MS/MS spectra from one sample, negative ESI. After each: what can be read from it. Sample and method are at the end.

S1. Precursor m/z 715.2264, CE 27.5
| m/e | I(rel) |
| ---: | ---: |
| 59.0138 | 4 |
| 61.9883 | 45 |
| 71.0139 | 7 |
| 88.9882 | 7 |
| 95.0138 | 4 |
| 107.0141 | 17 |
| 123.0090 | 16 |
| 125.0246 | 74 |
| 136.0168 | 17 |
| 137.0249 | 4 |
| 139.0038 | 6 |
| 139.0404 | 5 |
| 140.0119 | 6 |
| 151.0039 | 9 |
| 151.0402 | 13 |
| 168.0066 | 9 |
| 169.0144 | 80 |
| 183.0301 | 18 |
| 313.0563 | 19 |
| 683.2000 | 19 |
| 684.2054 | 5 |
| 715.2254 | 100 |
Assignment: Fragments with one fitting formula: 139.0404 C7H7O3-, 125.0246 C6H5O3-, 71.0139 C3H3O2-, 59.0138 C2H3O2-.

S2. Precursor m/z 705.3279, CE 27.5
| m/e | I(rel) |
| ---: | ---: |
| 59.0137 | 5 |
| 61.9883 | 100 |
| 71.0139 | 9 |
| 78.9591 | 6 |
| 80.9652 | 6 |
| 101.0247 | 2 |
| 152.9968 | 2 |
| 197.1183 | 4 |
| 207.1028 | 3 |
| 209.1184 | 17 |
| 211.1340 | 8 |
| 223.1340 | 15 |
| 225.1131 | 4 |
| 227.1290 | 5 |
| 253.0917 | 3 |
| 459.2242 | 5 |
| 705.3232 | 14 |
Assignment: Fragments with one fitting formula: 71.0139 C3H3O2-.

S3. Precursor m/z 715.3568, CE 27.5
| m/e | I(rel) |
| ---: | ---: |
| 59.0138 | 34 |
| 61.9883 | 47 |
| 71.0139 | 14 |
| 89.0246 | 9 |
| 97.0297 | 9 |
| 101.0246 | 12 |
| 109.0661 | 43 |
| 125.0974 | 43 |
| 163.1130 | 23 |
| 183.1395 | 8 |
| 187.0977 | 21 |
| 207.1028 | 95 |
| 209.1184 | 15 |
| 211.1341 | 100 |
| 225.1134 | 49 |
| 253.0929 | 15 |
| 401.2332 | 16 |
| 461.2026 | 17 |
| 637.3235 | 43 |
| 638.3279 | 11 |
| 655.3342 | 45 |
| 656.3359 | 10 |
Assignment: Fragments with one fitting formula: 163.1130 C11H15O-, 125.0974 C8H13O-, 109.0661 C7H9O-, 101.0246 C4H5O3-, 97.0297 C5H5O2-, 89.0246 C3H5O3-, 71.0139 C3H3O2-, 59.0138 C2H3O2-.

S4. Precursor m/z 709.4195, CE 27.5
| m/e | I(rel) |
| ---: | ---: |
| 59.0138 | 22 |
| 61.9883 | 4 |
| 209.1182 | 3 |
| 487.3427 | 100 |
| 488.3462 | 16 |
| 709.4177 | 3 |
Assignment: [M+CH3COO]- of C36H58O10; a weak lead is Rosamultin, CC1CCC2(C(=O)OC3OC(CO)C(O)C(O)C3O)CCC3(C)C(=CCC4C5(C)CC(O)C(O)C(C)(C)C5CCC43C)C2C1(C)O or something close to it.
Assigned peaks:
- 59.0138: C2H3O2-
- 487.3427: C30H47O5-
- 709.4177: C38H61O12- (precursor)
Candidates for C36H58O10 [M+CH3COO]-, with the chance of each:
- Pedunculoside, CC1CCC2(C(=O)OC3OC(CO)C(O)C(O)C3O)CCC3(C)C(=CCC4C5(C)CCC(O)C(C)(CO)C5CCC43C)C2C1(C)O (19%)
- Arjunglucoside II, CC1(C)CCC2(C(=O)OC3OC(CO)C(O)C(O)C3O)CCC3(C)C(=CCC4C5(C)CC(O)C(O)C(C)(CO)C5CCC43C)C2C1 (17%)
- Rosamultin, CC1CCC2(C(=O)OC3OC(CO)C(O)C(O)C3O)CCC3(C)C(=CCC4C5(C)CC(O)C(O)C(C)(C)C5CCC43C)C2C1(C)O (9%)
- CC1(C)CCC2(C(=O)OC3OC(CO)C(O)C(O)C3O)CCC3(C)C(=CCC4C5(C)CC(O)C(O)C(C)(C)C5CCC43C)C2C1O (6%)
- CC1(C)CCC2(C(=O)OC3OC(CO)C(O)C(O)C3O)CCC3(C)C(=CCC4C5(C)CCC(O)C(C)(CO)C5CCC43C)C2C1O (3%)
- something else (46%)

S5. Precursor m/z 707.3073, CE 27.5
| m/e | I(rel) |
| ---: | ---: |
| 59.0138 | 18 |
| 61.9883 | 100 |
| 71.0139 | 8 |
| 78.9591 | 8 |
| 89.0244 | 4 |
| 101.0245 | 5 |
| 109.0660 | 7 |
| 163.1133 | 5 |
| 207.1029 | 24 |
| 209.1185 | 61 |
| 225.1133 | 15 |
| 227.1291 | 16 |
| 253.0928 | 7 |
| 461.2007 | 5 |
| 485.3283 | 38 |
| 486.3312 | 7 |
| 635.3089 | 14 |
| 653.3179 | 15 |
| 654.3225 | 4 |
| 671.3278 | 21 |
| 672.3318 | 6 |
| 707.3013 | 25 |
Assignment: Fragments with one fitting formula: 163.1133 C11H15O-, 109.0660 C7H9O-, 71.0139 C3H3O2-, 59.0138 C2H3O2-. Formula candidates: C40H43N4O8- (score 0.10, explains 80%).

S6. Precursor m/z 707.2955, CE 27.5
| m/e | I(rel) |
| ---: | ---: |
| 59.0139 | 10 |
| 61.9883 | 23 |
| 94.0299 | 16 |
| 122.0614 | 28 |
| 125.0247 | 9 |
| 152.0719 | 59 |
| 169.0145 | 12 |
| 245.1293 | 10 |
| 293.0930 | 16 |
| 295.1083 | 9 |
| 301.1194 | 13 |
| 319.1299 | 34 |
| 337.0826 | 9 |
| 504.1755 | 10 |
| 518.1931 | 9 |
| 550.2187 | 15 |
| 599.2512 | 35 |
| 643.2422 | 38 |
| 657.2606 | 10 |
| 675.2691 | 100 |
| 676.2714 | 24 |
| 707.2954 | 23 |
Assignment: Tentative composition C36H43N4O11-.
Assigned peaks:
- 59.0139: C2H3O2-
- 94.0299: C5H4NO-
- 122.0614: C7H8NO-
- 125.0247: C6H5O3-
- 152.0719: C8H10NO2-
- 169.0145: C7H5O5-
- 245.1293: C14H17N2O2-
- 293.0930: C17H13N2O3-
- 295.1083: C17H15N2O3-
- 301.1194: C16H17N2O4-
- 319.1299: C16H19N2O5-
- 337.0826: C18H13N2O5-
- 518.1931: C28H28N3O7- loss of C8H15NO4
- 550.2187: C29H32N3O8- loss of C7H11NO3
- 643.2422: C34H35N4O9- loss of C2H8O2
- 675.2691: C35H39N4O10- loss of CH4O
- 707.2954: C36H43N4O11- (precursor)

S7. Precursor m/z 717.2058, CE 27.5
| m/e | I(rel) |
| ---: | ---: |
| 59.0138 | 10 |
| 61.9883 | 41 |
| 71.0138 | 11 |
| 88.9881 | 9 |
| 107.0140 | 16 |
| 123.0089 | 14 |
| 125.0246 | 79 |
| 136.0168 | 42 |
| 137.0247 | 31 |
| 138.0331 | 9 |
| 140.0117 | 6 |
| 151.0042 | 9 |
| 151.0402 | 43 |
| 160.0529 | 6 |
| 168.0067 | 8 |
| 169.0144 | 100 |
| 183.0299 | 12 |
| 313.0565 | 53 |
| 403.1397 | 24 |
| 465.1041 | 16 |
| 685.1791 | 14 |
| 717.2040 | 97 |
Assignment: Fragments with one fitting formula: 125.0246 C6H5O3-, 71.0138 C3H3O2-, 59.0138 C2H3O2-.

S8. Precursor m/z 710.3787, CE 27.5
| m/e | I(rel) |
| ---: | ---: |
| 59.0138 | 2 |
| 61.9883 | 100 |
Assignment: Formula candidates: C35H57N3O10P- (score 0.11, explains 100%).

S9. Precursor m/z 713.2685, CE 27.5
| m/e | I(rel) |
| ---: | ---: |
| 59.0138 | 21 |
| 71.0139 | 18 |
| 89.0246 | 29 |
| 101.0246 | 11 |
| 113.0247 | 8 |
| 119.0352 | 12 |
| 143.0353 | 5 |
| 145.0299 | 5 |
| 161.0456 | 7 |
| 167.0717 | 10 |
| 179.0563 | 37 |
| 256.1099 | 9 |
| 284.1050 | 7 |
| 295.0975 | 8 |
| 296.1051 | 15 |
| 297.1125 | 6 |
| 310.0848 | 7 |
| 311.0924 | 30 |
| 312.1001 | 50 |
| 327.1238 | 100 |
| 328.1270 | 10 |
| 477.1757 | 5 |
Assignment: Fragments with one fitting formula: 167.0717 C9H11O3-, 161.0456 C6H9O5-, 119.0352 C4H7O4-, 113.0247 C5H5O3-, 101.0246 C4H5O3-, 89.0246 C3H5O3-, 71.0139 C3H3O2-, 59.0138 C2H3O2-. Commonly read as 89.0246 (lactate), though other structures fit.

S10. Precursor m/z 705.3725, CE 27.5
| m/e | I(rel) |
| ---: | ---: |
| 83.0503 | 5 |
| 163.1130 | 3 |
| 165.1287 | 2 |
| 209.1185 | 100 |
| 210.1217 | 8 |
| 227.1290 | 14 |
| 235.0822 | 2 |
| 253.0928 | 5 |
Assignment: Tentative composition C34H57O15-.
Assigned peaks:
- 83.0503: C5H7O-
- 209.1185: C12H17O3-
- 227.1290: C12H19O4-
- 253.0928: C9H17O8-

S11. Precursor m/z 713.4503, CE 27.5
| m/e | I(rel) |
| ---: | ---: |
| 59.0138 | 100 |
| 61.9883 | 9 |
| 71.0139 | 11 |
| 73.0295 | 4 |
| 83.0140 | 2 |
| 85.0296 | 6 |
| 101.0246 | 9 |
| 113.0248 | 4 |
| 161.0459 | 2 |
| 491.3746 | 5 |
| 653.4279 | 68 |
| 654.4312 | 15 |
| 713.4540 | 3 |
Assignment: Fragments with one fitting formula: 101.0246 C4H5O3-, 85.0296 C4H5O2-, 71.0139 C3H3O2-, 59.0138 C2H3O2-.

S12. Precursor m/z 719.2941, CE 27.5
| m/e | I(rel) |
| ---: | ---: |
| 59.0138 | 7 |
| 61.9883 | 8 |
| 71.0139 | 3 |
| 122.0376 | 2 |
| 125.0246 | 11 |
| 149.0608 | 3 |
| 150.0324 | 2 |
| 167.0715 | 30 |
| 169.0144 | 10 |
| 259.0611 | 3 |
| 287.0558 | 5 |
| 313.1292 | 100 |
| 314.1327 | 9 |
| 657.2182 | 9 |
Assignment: Fragments with one fitting formula: 125.0246 C6H5O3-, 59.0138 C2H3O2-.

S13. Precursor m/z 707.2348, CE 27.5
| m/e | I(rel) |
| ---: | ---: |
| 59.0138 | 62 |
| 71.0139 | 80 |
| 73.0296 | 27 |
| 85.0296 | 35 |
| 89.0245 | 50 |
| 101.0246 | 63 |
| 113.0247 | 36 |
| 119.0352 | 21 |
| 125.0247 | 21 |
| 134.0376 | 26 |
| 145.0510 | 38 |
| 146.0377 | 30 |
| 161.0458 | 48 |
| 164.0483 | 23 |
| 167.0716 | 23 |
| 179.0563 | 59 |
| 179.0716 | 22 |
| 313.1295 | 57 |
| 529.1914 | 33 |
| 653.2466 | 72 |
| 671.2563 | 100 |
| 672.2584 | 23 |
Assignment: Fragments with one fitting formula: 167.0716 C9H11O3-, 161.0458 C6H9O5-, 145.0510 C6H9O4-, 125.0247 C6H5O3-, 119.0352 C4H7O4-, 113.0247 C5H5O3-, 101.0246 C4H5O3-, 89.0245 C3H5O3-, 85.0296 C4H5O2-, 73.0296 C3H5O2-, 71.0139 C3H3O2-, 59.0138 C2H3O2-. Commonly read as 161.0458 (hexose fragment), 113.0247 (hexuronic acid or hexose fragment), 89.0245 (lactate), though other structures fit.

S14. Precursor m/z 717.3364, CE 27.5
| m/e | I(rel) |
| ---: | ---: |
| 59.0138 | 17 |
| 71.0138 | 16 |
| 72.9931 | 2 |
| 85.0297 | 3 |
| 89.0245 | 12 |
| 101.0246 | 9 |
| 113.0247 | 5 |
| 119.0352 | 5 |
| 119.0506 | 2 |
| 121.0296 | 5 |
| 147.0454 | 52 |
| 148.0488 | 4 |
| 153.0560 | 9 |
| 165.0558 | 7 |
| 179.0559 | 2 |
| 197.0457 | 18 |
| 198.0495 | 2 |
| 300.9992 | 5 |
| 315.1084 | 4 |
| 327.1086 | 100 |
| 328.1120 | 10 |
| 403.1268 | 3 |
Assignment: Fragments with one fitting formula: 153.0560 C8H9O3-, 101.0246 C4H5O3-, 89.0245 C3H5O3-, 71.0138 C3H3O2-, 59.0138 C2H3O2-.

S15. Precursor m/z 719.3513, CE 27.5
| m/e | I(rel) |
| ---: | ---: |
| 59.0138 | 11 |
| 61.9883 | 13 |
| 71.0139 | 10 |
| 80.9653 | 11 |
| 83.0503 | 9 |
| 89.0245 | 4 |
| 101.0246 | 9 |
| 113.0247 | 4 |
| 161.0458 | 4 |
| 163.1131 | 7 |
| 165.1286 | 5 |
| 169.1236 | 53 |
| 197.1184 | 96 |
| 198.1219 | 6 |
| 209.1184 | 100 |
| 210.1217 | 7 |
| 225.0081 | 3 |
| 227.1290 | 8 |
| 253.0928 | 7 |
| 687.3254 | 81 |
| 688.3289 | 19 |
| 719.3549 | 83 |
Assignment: Neutral losses: CH4O to 687.3254. Fragments with one fitting formula: 169.1236 C10H17O2-, 163.1131 C11H15O-, 101.0246 C4H5O3-, 83.0503 C5H7O-, 71.0139 C3H3O2-, 59.0138 C2H3O2-.

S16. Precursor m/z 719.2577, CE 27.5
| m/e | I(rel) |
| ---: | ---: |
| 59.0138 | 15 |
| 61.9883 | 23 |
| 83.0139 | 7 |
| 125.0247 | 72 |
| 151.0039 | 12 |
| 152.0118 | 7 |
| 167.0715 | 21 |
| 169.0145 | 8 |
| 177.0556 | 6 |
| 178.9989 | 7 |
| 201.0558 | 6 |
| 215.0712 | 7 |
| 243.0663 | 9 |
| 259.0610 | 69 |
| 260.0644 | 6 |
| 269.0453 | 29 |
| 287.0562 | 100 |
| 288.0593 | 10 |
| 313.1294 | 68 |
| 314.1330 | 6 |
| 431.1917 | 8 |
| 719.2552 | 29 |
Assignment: Fragments with one fitting formula: 125.0247 C6H5O3-, 83.0139 C4H3O2-, 59.0138 C2H3O2-.

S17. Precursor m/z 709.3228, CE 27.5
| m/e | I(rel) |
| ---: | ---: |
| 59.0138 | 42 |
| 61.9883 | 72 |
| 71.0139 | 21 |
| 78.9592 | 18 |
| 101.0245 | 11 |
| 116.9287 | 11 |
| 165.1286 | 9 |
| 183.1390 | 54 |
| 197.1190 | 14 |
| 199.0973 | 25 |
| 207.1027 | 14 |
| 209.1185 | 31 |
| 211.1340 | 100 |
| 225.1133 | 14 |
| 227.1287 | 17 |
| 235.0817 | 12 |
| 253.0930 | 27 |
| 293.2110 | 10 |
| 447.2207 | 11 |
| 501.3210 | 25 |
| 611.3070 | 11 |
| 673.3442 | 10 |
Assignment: Fragments with one fitting formula: 165.1286 C11H17O-, 101.0245 C4H5O3-, 71.0139 C3H3O2-, 59.0138 C2H3O2-.

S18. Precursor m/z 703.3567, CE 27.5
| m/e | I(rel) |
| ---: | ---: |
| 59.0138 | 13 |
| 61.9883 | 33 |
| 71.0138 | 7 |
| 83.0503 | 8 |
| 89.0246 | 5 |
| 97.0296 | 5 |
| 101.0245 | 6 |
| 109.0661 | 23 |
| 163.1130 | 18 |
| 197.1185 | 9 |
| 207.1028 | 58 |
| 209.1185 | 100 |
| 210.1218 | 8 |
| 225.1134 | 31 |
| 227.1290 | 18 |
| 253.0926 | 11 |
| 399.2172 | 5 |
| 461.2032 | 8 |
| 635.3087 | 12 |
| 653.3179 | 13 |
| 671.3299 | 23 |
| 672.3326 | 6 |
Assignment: Tentative composition C34H55O15-.
Assigned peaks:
- 59.0138: C2H3O2-
- 71.0138: C3H3O2-
- 83.0503: C5H7O-
- 89.0246: C3H5O3-
- 97.0296: C5H5O2-
- 101.0245: C4H5O3-
- 109.0661: C7H9O-
- 163.1130: C11H15O-
- 197.1185: C11H17O3-
- 207.1028: C12H15O3-
- 209.1185: C12H17O3-
- 225.1134: C12H17O4-
- 227.1290: C12H19O4-
- 253.0926: C9H17O8-
- 461.2032: C21H33O11-
- 635.3087: C33H47O12- loss of CH8O3
- 653.3179: C33H49O13- loss of CH6O2
- 671.3299: C33H51O14- loss of CH4O

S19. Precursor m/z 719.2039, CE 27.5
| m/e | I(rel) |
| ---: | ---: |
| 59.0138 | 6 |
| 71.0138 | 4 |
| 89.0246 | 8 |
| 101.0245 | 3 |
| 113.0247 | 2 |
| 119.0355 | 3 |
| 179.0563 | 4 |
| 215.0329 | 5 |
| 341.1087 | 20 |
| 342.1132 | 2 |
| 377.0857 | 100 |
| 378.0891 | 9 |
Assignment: Fragments with one fitting formula: 89.0246 C3H5O3-, 59.0138 C2H3O2-.

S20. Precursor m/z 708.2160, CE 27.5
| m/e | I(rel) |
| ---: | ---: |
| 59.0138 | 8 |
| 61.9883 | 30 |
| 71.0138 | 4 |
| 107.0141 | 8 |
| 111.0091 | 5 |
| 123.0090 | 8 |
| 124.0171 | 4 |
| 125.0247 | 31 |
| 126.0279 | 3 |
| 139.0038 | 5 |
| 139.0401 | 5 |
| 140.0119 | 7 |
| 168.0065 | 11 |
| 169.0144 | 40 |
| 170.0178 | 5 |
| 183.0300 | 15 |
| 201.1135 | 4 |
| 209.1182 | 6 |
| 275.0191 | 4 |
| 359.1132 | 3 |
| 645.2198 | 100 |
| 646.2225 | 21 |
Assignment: Fragments with one fitting formula: 139.0401 C7H7O3-, 125.0247 C6H5O3-, 111.0091 C5H3O3-, 59.0138 C2H3O2-.

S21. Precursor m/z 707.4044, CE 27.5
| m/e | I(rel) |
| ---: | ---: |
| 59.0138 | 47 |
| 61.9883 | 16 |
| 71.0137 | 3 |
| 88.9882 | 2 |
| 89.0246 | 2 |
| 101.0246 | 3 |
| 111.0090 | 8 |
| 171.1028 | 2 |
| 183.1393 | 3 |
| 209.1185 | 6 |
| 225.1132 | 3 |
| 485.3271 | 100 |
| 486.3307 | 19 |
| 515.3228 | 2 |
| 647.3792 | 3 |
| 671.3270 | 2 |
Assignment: Fragments with one fitting formula: 111.0090 C5H3O3-, 59.0138 C2H3O2-.

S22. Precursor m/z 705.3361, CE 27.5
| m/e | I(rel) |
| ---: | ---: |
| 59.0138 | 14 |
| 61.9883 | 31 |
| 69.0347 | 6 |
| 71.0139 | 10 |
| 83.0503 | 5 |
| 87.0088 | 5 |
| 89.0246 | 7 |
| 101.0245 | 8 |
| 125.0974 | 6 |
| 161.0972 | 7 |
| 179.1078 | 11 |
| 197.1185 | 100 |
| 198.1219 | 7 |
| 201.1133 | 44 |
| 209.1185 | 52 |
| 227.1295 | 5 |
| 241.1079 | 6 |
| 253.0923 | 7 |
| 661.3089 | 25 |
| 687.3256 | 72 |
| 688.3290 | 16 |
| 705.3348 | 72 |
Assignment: Tentative composition C33H53O16-.
Assigned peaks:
- 59.0138: C2H3O2-
- 69.0347: C4H5O-
- 71.0139: C3H3O2-
- 83.0503: C5H7O-
- 87.0088: C3H3O3-
- 89.0246: C3H5O3-
- 101.0245: C4H5O3-
- 125.0974: C8H13O-
- 161.0972: C11H13O-
- 179.1078: C11H15O2-
- 197.1185: C11H17O3-
- 201.1133: C10H17O4-
- 209.1185: C12H17O3-
- 227.1295: C12H19O4-
- 241.1079: C12H17O5-
- 253.0923: C9H17O8-
- 661.3089: C31H49O15- loss of C2H4O
- 687.3256: C33H51O15- loss of H2O
- 705.3348: C33H53O16- (precursor)

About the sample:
Study organism: Quercus aliena var. acutiserrata
MS platform: Q Exactive
Dataset: Reference metabolome of Quercus aliena var. acutiserrata, several tissues, redundant spectra removed
